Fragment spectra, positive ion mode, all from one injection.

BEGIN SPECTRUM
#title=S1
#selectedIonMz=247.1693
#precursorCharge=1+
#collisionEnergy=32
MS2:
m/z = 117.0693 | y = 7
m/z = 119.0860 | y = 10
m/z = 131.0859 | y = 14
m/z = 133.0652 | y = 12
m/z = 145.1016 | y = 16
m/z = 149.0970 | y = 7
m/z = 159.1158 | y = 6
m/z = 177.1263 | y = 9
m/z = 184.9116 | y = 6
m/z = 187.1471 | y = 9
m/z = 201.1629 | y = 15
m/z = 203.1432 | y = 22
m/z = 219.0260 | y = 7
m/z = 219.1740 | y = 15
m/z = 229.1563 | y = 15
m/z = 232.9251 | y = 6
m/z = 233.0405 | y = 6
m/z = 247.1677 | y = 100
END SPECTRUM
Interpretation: Losses from the precursor: CO to 219.1740, CH2O2 to 201.1629, C2H4O2 to 187.1471. Fragments with one fitting formula: 145.1016 C11H13+, 131.0859 C10H11+, 119.0860 C9H11+. No confident formula. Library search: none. Observed at 11.3 min.

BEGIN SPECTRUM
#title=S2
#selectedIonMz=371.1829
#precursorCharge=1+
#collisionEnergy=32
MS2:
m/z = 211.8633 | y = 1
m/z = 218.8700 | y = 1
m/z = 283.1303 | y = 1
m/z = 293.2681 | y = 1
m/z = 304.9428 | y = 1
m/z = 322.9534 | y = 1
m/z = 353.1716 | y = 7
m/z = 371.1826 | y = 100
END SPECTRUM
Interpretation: Tentative composition C20H28NaO5+. A better scan would help confirm this. Observed at 11.3 min.
Peak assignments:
- 283.1303 = C16H20NaO3+
- 353.1716 = C20H26NaO4+
- 371.1826 = C20H28NaO5+ (precursor)

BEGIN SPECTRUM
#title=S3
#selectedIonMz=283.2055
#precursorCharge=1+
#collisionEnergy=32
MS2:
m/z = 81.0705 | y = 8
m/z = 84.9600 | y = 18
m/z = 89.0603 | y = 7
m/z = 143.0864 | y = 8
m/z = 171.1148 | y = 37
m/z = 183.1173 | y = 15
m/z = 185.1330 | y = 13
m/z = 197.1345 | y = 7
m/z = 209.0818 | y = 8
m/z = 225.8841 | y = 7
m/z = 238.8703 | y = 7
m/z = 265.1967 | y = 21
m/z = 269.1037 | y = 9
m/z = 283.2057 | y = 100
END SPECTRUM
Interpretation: Tentative composition C20H27O+. Observed at 11.3 min.

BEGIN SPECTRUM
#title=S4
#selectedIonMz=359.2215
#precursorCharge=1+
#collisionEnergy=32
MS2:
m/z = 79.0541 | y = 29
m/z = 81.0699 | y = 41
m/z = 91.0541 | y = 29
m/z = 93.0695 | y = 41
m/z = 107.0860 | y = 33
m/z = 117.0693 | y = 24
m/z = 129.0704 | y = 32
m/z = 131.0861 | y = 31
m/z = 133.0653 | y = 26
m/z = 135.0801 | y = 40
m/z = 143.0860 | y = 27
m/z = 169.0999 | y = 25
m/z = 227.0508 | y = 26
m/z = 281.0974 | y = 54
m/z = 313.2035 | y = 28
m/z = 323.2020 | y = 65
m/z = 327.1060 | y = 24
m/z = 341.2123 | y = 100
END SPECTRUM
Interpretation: Losses from the precursor: H2O to 341.2123. Fragments with one fitting formula: 143.0860 C11H11+, 131.0861 C10H11+, 129.0704 C10H9+, 107.0860 C8H11+, 93.0695 C7H9+, 91.0541 C7H7+, 81.0699 C6H9+, 79.0541 C6H7+. No confident formula. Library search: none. Observed at 11.4 min.

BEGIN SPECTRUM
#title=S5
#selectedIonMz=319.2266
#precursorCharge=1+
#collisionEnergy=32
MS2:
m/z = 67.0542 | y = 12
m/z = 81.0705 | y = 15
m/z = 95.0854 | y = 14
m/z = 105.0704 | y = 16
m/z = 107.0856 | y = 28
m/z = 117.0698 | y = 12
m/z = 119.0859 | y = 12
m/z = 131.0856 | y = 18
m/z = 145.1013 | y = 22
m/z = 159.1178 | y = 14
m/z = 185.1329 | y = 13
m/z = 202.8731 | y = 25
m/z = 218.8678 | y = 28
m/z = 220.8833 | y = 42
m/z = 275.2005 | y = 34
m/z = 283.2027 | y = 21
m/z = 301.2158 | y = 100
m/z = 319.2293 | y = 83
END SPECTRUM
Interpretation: Losses from the precursor: H2O to 301.2158. Fragments with one fitting formula: 145.1013 C11H13+, 131.0856 C10H11+, 119.0859 C9H11+, 117.0698 C9H9+, 107.0856 C8H11+, 105.0704 C8H9+, 95.0854 C7H11+, 81.0705 C6H9+, 67.0542 C5H7+. No confident formula. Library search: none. Observed at 11.4 min.

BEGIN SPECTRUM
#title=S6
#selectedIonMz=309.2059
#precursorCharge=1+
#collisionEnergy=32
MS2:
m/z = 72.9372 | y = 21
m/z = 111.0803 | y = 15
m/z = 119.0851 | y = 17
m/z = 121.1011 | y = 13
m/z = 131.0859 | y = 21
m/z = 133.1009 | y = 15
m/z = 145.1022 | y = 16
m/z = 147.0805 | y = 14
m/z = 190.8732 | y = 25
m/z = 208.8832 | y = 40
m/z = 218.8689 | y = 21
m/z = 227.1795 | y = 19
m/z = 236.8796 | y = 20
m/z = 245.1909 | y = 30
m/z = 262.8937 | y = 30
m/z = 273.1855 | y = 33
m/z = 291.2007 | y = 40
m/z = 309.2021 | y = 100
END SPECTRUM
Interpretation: Losses from the precursor: 2 H2O to 273.1855, CH2O2 + H2O to 245.1909. Fragments with one fitting formula: 133.1009 C10H13+, 131.0859 C10H11+, 121.1011 C9H13+, 119.0851 C9H11+, 111.0803 C7H11O+. No confident formula. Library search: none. Observed at 11.3 min.

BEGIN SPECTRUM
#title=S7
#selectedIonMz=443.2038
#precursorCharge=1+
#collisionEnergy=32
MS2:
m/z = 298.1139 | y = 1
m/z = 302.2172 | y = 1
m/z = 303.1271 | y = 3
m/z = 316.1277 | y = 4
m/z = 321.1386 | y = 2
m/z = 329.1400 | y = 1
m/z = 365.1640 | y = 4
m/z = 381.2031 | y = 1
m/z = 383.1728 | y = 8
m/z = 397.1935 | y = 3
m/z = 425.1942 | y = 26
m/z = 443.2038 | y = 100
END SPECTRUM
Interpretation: Composition C23H32NaO7+; not identified further. A better scan would help confirm this. Observed at 11.4 min.
Peak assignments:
- 316.1277 = C16H21NaO5+•
- 381.2031 = C22H30NaO4+
- 425.1942 = C23H30NaO6+
- 443.2038 = C23H32NaO7+ (precursor)

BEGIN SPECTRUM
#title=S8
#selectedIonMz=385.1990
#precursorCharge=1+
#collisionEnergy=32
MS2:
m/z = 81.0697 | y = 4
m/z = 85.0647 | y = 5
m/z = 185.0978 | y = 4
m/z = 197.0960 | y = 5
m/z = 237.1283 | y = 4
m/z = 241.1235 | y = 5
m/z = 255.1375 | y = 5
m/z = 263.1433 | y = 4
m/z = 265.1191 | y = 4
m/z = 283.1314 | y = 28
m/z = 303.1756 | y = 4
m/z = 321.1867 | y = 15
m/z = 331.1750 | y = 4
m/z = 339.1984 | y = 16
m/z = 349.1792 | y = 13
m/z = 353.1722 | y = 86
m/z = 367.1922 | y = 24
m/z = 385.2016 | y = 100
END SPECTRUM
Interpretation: Tentative composition C23H29O5+. Observed at 11.4 min.

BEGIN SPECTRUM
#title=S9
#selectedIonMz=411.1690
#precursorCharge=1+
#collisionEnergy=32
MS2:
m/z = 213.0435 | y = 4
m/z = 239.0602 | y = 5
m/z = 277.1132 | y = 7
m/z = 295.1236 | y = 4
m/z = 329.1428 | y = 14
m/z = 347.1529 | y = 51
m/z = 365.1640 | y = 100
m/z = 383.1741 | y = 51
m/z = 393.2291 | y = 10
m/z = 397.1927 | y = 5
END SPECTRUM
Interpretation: Losses from the precursor: CO to 383.1741, CH2O2 to 365.1640, CH2O2 + H2O to 347.1529. Candidate ion formulas, none certain: C18H27N4O5S+ (score 0.14, explains 85%). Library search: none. Observed at 11.3 min.

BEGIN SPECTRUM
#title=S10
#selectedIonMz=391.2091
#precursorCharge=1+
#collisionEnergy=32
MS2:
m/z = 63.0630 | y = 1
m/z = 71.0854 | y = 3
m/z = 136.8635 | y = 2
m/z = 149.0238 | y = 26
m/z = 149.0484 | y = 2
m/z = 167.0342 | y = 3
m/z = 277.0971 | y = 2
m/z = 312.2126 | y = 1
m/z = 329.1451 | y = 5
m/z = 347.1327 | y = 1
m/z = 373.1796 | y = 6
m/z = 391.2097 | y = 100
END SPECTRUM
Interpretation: Tentative composition C20H32NaO6+. A better scan would help confirm this. Observed at 11.3 min.
Peak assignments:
- 71.0854 = C5H11+
- 149.0238 = C8H5O3+
- 167.0342 = C8H7O4+
- 391.2097 = C20H32NaO6+ (precursor)
Candidates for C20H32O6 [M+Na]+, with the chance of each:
- Rhomotoxin, CC1(O)CC23CC(O)C4(O)C(C5OC5C4(C)C)C(C)(O)C2CCC1C3O (0.11)
- other (0.89)

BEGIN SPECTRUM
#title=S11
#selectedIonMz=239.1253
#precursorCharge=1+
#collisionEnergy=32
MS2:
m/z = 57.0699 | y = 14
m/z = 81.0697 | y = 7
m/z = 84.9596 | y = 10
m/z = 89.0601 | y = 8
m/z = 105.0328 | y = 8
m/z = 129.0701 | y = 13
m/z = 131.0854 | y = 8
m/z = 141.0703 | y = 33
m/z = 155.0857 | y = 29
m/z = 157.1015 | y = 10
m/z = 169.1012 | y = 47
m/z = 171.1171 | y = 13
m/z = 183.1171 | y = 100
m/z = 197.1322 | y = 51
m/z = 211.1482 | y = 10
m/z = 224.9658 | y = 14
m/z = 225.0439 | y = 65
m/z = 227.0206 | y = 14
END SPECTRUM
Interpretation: Reads as siloxane background ion. A better scan would help confirm this. The spectrum may be mixed. Observed at 11.3 min.

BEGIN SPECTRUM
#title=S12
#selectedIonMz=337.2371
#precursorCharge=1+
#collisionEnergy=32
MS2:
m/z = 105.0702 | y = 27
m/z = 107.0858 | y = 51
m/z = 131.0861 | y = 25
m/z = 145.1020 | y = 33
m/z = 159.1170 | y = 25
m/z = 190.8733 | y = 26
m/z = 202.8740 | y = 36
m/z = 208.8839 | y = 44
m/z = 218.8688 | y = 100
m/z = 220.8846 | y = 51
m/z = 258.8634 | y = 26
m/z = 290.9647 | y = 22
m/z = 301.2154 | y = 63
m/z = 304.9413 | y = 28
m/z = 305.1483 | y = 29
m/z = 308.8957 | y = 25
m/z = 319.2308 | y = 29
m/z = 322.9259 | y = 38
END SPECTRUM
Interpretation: Composition C20H33O4+; not identified further. A better scan would help confirm this. Observed at 11.4 min.

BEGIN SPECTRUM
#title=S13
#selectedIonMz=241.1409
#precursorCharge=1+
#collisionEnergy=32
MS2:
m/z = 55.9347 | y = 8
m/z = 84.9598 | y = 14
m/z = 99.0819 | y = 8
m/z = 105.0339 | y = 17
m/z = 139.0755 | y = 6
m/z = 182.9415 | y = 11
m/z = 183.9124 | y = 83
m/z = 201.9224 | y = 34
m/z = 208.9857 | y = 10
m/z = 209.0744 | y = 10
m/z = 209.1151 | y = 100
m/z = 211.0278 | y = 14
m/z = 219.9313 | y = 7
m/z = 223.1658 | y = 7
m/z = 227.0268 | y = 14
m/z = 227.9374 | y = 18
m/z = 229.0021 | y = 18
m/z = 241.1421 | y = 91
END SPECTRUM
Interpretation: Losses from the precursor: CH4O to 209.1151. No confident formula. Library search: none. Observed at 11.3 min.

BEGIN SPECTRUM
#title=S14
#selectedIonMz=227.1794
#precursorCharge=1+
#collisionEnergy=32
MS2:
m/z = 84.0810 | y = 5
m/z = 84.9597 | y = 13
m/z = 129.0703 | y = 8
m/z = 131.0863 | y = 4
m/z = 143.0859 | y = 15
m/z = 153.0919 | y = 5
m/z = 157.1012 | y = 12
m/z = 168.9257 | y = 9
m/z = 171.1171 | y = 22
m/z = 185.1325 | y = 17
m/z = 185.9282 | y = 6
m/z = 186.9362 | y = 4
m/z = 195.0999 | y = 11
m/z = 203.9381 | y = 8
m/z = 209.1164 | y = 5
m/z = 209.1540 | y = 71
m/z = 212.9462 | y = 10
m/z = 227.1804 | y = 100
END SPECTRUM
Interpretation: Composition C17H23+; not identified further. A better scan would help confirm this. The spectrum may be mixed. Observed at 11.3 min.

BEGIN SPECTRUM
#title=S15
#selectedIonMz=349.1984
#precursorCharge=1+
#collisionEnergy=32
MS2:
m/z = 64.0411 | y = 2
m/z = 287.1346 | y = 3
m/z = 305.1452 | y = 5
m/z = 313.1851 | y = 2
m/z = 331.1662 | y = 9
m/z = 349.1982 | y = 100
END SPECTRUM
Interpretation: Tentative composition C18H30NaO5+. A better scan would help confirm this. Observed at 11.3 min.

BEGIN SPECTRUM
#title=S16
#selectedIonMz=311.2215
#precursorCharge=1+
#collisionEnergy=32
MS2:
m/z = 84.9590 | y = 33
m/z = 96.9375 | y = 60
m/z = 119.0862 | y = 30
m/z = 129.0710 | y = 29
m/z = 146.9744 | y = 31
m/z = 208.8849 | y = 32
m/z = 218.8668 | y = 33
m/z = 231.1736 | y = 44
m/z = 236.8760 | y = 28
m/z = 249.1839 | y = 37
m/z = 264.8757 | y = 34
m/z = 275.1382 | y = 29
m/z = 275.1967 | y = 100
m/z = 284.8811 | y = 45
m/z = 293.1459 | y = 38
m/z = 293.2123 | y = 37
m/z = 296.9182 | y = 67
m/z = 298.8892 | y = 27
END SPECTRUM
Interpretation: Tentative composition C18H31O4+. Observed at 11.4 min.

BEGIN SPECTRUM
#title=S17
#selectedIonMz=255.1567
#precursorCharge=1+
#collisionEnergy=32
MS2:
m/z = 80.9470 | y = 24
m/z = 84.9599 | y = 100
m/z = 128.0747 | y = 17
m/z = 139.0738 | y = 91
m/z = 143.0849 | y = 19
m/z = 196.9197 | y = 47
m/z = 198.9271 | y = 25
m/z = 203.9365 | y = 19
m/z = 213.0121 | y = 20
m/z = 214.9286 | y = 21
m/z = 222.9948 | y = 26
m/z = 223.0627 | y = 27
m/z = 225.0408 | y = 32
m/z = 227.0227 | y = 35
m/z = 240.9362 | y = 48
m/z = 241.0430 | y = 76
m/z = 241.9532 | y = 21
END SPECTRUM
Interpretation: Tentative composition C18H21O+. The selected precursor is its M+2 isotope peak. Observed at 11.3 min.

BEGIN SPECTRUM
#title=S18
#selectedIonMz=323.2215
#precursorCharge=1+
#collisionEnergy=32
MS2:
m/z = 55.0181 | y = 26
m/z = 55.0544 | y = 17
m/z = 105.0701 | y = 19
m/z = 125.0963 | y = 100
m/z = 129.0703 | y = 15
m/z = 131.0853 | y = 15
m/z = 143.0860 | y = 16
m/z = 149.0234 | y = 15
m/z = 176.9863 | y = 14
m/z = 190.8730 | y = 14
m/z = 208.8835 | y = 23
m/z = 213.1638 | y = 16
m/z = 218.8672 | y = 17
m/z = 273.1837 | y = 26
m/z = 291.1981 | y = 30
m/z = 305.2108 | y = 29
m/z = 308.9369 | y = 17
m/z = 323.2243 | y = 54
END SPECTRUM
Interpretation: Fragments with one fitting formula: 131.0853 C10H11+, 125.0963 C8H13O+, 105.0701 C8H9+, 55.0544 C4H7+, 55.0181 C3H3O+. No confident formula. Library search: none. The spectrum may be mixed. Observed at 11.4 min.

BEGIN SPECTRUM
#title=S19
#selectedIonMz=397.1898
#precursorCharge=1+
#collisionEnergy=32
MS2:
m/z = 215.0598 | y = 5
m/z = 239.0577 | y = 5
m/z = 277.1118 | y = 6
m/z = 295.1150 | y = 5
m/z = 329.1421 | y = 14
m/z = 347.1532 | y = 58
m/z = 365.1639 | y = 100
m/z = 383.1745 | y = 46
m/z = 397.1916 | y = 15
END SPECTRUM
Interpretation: Losses from the precursor: CH4O to 365.1639. Candidate ion formulas, none certain: C18H29N4O4S+ (score 0.30, explains 84%). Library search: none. Observed at 11.3 min.

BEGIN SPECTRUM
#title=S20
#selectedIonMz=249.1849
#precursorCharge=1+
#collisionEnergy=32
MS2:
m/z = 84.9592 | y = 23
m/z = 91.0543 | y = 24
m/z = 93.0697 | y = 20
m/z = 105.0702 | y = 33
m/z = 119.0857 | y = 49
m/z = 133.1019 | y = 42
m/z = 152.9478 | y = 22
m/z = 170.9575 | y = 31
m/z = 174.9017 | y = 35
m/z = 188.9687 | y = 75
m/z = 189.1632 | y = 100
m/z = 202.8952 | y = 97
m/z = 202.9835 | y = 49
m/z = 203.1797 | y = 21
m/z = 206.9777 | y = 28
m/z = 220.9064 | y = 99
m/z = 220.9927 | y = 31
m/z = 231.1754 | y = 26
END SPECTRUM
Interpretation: Losses from the precursor: C2H4O2 to 189.1632. Fragments with one fitting formula: 119.0857 C9H11+, 105.0702 C8H9+, 93.0697 C7H9+, 91.0543 C7H7+. No confident formula. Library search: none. The spectrum may be mixed. Observed at 11.4 min.

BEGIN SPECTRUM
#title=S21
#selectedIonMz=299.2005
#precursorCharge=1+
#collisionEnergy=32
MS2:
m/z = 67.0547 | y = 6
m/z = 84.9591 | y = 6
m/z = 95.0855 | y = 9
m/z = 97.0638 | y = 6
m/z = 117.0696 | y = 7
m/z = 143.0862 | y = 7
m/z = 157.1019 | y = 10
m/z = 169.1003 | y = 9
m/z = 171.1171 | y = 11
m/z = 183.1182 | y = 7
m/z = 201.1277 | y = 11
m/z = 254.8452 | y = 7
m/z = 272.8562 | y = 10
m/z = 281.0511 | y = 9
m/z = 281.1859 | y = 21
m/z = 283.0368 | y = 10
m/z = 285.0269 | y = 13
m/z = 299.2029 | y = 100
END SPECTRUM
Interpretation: Fragments with one fitting formula: 171.1171 C13H15+, 143.0862 C11H11+, 117.0696 C9H9+, 95.0855 C7H11+, 67.0547 C5H7+. No confident formula. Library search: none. Observed at 11.4 min.

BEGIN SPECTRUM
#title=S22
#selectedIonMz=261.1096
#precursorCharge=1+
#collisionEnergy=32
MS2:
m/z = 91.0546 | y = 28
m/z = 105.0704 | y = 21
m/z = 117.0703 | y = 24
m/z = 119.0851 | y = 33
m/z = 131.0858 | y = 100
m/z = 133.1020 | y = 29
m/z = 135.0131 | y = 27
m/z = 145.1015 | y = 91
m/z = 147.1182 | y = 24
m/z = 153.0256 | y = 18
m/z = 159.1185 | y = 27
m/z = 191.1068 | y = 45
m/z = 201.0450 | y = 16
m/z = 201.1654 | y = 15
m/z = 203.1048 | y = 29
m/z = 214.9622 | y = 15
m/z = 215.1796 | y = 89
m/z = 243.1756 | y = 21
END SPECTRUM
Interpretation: Tentative composition C13H18NaO4+. The call may need more than this one scan. The spectrum may be mixed. Observed at 11.3 min.
Peak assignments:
- 91.0546 = C7H7+
- 105.0704 = C8H9+
- 117.0703 = C9H9+
- 119.0851 = C9H11+
- 131.0858 = C10H11+
- 133.1020 = C10H13+
- 145.1015 = C11H13+
- 191.1068 = C12H15O2+
- 203.1048 = C11H16NaO2+

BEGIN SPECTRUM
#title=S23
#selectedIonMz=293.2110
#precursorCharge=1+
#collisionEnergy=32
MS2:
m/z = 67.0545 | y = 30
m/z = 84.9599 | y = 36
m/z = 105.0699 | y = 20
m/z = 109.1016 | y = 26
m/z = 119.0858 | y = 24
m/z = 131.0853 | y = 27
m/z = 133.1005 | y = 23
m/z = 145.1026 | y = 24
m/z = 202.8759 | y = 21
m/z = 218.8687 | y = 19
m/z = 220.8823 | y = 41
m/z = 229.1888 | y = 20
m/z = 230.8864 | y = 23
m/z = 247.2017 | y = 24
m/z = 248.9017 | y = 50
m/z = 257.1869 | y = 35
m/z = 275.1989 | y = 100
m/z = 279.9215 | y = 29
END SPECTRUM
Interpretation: Fragments with one fitting formula: 131.0853 C10H11+, 119.0858 C9H11+, 109.1016 C8H13+, 105.0699 C8H9+, 67.0545 C5H7+. No confident formula. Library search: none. The spectrum may be mixed. Observed at 11.4 min.

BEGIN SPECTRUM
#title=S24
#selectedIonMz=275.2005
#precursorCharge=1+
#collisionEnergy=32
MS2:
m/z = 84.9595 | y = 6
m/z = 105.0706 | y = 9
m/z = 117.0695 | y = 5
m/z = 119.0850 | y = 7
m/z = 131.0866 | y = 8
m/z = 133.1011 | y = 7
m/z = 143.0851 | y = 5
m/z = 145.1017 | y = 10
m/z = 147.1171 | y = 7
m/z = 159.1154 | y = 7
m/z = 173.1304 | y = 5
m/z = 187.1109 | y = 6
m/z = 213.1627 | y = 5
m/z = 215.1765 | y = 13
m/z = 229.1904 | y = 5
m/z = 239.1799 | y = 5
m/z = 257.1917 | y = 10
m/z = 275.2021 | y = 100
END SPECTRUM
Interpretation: Composition C18H27O2+; not identified further. Observed at 11.4 min.

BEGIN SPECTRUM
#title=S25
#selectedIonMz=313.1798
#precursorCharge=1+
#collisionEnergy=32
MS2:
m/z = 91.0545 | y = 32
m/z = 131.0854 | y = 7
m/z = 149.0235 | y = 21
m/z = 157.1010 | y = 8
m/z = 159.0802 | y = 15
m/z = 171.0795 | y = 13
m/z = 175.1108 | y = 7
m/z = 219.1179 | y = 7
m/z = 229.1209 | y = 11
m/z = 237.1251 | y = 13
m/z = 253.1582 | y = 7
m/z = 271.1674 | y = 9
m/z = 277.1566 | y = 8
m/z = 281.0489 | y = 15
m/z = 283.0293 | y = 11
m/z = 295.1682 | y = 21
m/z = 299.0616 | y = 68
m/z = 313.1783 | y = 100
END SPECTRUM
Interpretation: Fragments with one fitting formula: 157.1010 C12H13+, 131.0854 C10H11+, 91.0545 C7H7+. No confident formula. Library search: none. The spectrum may be mixed. Observed at 11.3 min.

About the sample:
Organism: Homo sapiens
Mass spectrometer: Thermo Q Exactive HF-X Orbitrap
Sample: clinical group: normal semen quality; birth outcome: Live birth; material: seminal plasma; chromatography: Reversed phase; Acquity UPLC HSS T3 C18 (100 x 2.1mm, 1.8um)
Project: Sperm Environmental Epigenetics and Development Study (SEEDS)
